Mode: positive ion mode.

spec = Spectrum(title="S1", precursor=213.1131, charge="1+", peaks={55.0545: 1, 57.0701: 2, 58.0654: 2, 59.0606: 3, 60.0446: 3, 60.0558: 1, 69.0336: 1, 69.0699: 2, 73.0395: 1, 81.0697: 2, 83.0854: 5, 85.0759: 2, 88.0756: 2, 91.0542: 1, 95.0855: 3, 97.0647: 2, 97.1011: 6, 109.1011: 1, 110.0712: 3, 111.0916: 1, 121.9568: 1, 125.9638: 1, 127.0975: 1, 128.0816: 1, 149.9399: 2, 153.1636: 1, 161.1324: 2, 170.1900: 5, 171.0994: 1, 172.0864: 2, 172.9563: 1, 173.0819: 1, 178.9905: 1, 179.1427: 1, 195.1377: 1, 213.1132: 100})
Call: Best ion formula, uncertain: C12H13N4+. This ion alone may not settle the call. Observed at 12.1 min.

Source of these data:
Source given for the study: built environment
Instrument: Q Exactive
Sample: method: C18 positive ESI Q Exactive Plus; extract: 50% ethanol
Study: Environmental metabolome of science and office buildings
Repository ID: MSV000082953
